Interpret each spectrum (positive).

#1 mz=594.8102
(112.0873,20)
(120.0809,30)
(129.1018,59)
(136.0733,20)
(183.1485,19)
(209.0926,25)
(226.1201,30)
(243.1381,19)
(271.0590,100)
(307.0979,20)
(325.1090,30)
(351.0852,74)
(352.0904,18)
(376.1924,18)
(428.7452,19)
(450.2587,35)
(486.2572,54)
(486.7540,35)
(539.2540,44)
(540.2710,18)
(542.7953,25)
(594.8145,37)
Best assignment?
Fragments with one fitting formula: 120.0809 C8H10N+. Possible markers: 120.0809 (phenylalanine immonium). Eluted at 5.1 min.

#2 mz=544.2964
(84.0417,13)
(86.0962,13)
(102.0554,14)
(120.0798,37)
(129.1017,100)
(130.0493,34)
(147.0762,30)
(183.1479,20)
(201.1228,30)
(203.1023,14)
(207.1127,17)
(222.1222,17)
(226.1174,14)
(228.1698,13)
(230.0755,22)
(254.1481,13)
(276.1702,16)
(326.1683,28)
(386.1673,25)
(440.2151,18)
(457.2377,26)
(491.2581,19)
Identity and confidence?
Fragments with one fitting formula: 147.0762 C5H11N2O3+, 102.0554 C4H8NO2+, 86.0962 C5H12N+. Eluted at 5.1 min.

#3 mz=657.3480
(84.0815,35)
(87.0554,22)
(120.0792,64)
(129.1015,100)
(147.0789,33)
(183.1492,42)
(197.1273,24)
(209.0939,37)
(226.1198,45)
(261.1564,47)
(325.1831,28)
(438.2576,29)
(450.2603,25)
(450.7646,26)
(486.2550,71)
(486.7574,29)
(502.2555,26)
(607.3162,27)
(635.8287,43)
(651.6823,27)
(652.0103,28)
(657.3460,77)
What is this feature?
Fragments with one fitting formula: 87.0554 C3H7N2O+, 84.0815 C5H10N+. Possible markers: 84.0815 (lysine or pipecolate immonium). Eluted at 5.1 min.

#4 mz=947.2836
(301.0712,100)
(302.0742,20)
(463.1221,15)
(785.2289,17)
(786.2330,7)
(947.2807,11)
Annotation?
Tentatively COc1cc(C=CC(=O)OC2C(C)OC(OCC3OC(Oc4cc5c(OC6OC(CO)C(O)C(O)C6O)cc(O)cc5[o+]c4-c4ccc(O)c(OC)c4)C(O)C(O)C3O)C(O)C2O)ccc1O or a related isomer (C44H51O23, [M]+). (p = 0.53). Eluted at 5.1 min.
Assigned peaks: 301.0712 C16H13O6+ | 463.1221 C22H23O11+ | 785.2289 C38H41O18+ | 947.2807 C44H51O23+ (precursor)
Possible structures for C44H51O23 [M]+ (probability): COc1cc(C=CC(=O)OC2C(C)OC(OCC3OC(Oc4cc5c(OC6OC(CO)C(O)C(O)C6O)cc(O)cc5[o+]c4-c4ccc(O)c(OC)c4)C(O)C(O)C3O)C(O)C2O)ccc1O: 16% | not listed: 84%

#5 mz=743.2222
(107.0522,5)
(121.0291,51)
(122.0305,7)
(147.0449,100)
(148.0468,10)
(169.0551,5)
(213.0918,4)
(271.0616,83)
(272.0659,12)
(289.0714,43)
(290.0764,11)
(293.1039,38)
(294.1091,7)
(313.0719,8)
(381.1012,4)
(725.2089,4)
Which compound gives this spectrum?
C36H39O17+; most likely C36H38O17 as [M+H]+. No structure assigned. (p = 0.85). Eluted at 5.1 min.
Assigned peaks: 121.0291 C7H5O2+ | 147.0449 C9H7O2+ | 213.0918 C14H13O2+ | 271.0616 C15H11O5+ | 289.0714 C15H13O6+ | 293.1039 C15H17O6+ | 313.0719 C17H13O6+ | 381.1012 C14H21O12+ | 725.2089 C36H37O16+ loss of H2O

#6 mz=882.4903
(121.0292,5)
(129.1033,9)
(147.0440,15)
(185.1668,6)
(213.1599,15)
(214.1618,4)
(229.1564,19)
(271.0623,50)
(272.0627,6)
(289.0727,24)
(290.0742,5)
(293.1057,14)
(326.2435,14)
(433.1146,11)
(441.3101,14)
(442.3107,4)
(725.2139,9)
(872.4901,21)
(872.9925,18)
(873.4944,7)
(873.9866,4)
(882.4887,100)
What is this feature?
No confident match or formula. Eluted at 5.1 min.

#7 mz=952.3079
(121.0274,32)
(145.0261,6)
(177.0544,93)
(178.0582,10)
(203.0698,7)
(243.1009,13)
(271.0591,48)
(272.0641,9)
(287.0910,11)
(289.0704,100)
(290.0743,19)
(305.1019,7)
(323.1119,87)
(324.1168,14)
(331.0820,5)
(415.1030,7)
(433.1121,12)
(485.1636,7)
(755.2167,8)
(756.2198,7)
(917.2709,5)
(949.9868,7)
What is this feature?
C43H54NO23+; most likely C43H50O23 as [M+NH4]+. No structure assigned. Class: Cinnamic acids and derivatives. (p = 0.76). Eluted at 5.2 min.
Assigned peaks: 121.0274 C7H5O2+ | 177.0544 C10H9O3+ | 203.0698 C12H11O3+ | 243.1009 C15H15O3+ | 271.0591 C15H11O5+ | 287.0910 C16H15O5+ | 289.0704 C15H13O6+ | 305.1019 C16H17O6+ | 323.1119 C16H19O7+ | 331.0820 C17H15O7+ | 415.1030 C21H19O9+ | 433.1121 C21H21O10+ | 485.1636 C22H29O12+ | 755.2167 C37H39O17+ | 917.2709 C43H49O22+ loss of H2O + NH3
Possible structures for C43H50O23 [M+NH4]+ (probability): COc1cc(C=CC(=O)OC2C(C)OC(OCC3OC(OC4=C(c5ccc(O)c(O)c5)OC5=CC(O)C=C(OC6OC(CO)C(O)C(O)C6O)C5=C4)C(O)C(O)C3O)C(O)C2O)ccc1O (in silico): 19% | not listed: 81%

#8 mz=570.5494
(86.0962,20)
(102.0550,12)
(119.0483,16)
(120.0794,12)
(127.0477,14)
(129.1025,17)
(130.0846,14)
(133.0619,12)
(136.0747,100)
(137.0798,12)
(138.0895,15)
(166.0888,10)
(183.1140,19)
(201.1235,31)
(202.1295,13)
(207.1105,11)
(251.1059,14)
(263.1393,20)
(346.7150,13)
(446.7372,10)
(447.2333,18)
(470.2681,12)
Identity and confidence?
Fragments with one fitting formula: 102.0550 C4H8NO2+, 86.0962 C5H12N+. Possible markers: 86.0962 (leucine or isoleucine immonium). Eluted at 5.3 min.

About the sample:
Organism or sample type: Solanum tuberosum
Instrument: maXis Impact
Treatment: Steamed
Strain: Mountain Rose
Flesh color: Red
Material: potato tuber
Method: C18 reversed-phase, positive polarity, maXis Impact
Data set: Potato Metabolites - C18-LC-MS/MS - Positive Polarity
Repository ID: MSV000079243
